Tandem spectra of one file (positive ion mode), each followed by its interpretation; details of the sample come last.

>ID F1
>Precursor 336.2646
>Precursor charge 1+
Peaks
> 336.2642;100 = C19H34N3O2+ (precursor)
> 69.0450;86 = C3H5N2+
> 77.0932;6
> 286.1808;5
> 128.9526;5
> 80.9482;4
END
Best ion formula, uncertain: C19H34N3O2+. Confidence 0.59. Retention 3.8 min.

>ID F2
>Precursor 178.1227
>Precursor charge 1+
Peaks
> 178.1226;100 = C11H16NO+ (precursor)
> 119.0490;50 = C8H7O+ (loss of C3H9N)
> 58.0656;21 = C3H8N+
> 155.9752;19
> 91.0542;10 = C7H7+ (loss of C4H9NO)
> 102.0549;6
> 96.9795;5
> 113.8924;5
> 155.0423;5
> 71.9604;4
END
C11H16NO+; most likely C11H16NO as [M]+. No structure assigned. This scan alone may not settle the call. Confidence 0.82. Retention 4.4 min.
Chance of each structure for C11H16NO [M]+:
  (2-formylphenyl)methyl-trimethylazanium, C[N+](C)(C)Cc1ccccc1C=O 0.31
  trimethyl(phenacyl)azanium, C[N+](C)(C)CC(=O)c1ccccc1 0.12
  (3-formylphenyl)methyl-trimethylazanium, C[N+](C)(C)Cc1cccc(C=O)c1 0.11
  (4-formylphenyl)methyl-trimethylazanium, C[N+](C)(C)Cc1ccc(C=O)cc1 0.09
  something else 0.37

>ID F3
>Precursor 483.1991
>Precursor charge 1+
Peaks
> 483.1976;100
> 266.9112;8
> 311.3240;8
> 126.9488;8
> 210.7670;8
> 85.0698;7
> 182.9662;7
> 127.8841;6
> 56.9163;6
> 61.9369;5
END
The ion is C25H32NaO8+. This ion alone may not settle the call. Retention 5.2 min.

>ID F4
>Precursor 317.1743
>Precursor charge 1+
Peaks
> 179.0704;100 = C10H11O3+
> 317.1729;90 = C19H25O4+ (precursor)
> 214.1618;12
> 219.1014;11 = C13H15O3+ (loss of C6H10O)
> 147.0800;7 = C10H11O+
> 116.1034;7
> 67.0544;7 = C5H7+
> 52.0510;7
> 314.8672;6
END
Best ion formula, uncertain: C19H25O4+. Confidence 0.71. Retention 5.3 min.
Chance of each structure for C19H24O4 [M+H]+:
  C=CCCC1(C)CC(=O)c2ccc(OC(C)=O)c(CCC)c2O1 0.09
  CCCc1cc2c(c(O)c1C(=O)O)C1C=CCCC1C(C)(C)O2 0.04
  C=CCC(C)=CCC(=CC)C1=C(C)C(=O)C(OC)=C(OC)C1=O 0.03
  something else 0.84

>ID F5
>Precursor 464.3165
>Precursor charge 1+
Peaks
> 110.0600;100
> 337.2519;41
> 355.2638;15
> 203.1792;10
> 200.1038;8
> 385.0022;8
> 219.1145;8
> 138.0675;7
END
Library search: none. Tentative formulas, best first: C30H42NO3+ (76% of fragment height). If right, neutral C30H41NO3, [M+H]+. If C30H42NO3+: peaks explained: 355.2638 C24H35O2+, 337.2519 C24H33O+, 203.1792 C15H23+, 110.0600 C6H8NO+. Retention 5.4 min.

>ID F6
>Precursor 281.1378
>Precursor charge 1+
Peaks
> 133.0648;100 = C9H9O+
> 82.9450;14
> 95.0853;12 = C7H11+
> 81.0701;11 = C6H9+
> 58.0603;6
> 52.9310;5
END
C15H21O5+; most likely C15H20O5 as [M+H]+. No structure assigned. Confidence 0.85. Retention 6.1 min.

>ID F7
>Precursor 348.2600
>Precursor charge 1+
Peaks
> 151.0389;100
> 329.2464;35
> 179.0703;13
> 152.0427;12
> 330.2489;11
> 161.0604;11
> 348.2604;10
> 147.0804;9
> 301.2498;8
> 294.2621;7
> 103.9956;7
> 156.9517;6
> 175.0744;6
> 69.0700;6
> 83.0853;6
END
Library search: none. Formula: undetermined. Fragments with one fitting formula: 83.0853 C6H11+, 69.0700 C5H9+. Retention 6.8 min.

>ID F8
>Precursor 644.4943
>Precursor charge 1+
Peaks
> 89.0598;100 = C4H9O2+
> 133.0860;51 = C6H13O3+
> 177.1121;13 = C8H17O4+
> 599.4405;7
> 553.1644;7
> 641.0529;7
> 449.4355;6 = C30H57O2+
> 202.1891;6
END
C32H70NO11+; most likely C32H66O11 as [M+NH4]+. No structure assigned. Confidence 0.86. Retention 6.9 min.
Chance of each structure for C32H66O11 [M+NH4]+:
  CCCCCCCCCCCCOCCOCCOCCOCCOCCOCCOCCOCCOCCOCCO 0.37
  CC(C)CC(C)CC(CC(C)C)OCCOCCOCCOCCOCCOCCOCCOCCOCCOCCO 0.06
  CCCCCCCCCCC(C)OCCOCCOCCOCCOCCOCCOCCOCCOCCOCCO (in silico) 0.04
  something else 0.53

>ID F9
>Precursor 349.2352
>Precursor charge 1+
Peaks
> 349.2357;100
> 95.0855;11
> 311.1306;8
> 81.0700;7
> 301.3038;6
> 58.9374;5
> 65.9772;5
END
Best ion formula, uncertain: C19H34NaO4+. This ion alone may not settle the call. Retention 6.9 min.

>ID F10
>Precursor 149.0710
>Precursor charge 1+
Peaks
> 149.0707;100 = C8H9N2O+ (precursor)
> 108.0556;38
> 121.0759;24 = C7H9N2+ (loss of CO)
> 126.0661;20
> 109.0761;16
> 80.0497;15 = C5H6N+ (loss of C3H3NO)
> 67.0295;9 = C3H3N2+ (loss of C5H6O)
> 107.0604;8 = C6H7N2+ (loss of C2H2O)
> 108.0804;8
> 122.0957;6
> 122.0710;4
> 68.0497;4 = C4H6N+ (loss of C4H3NO)
> 132.0554;3
> 66.0343;3 = C4H4N+ (loss of C4H5NO)
> 127.0496;3
> 133.0758;3
END
Best ion formula, uncertain: C8H9N2O+. May be an in-source fragment. Confidence 0.77. Retention 11.7 min.

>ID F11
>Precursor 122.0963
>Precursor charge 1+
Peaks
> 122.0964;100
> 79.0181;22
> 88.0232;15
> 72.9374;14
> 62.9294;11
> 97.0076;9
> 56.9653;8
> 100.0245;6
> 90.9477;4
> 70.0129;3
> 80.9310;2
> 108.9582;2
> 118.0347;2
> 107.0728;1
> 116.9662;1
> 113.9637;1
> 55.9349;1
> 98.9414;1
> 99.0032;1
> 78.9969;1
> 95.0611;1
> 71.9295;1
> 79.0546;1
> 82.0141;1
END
Best ion formula, uncertain: C8H12N+. The call may need more than this one scan. Retention 12.2 min.

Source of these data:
Organism or sample type: Homo sapiens
Acquired on: Q Exactive
Sampling clock time: 11:15
Extract: methanol-water (4:1)
Clinical group: sleep deprivation
Method: C18 positive mode Q Exactive
Material: blood plasma
Time: Visit2
Dataset: ONR Primary - Human-Plasma
Tags: GNPS, metabolomics, sleep, humans
Accession: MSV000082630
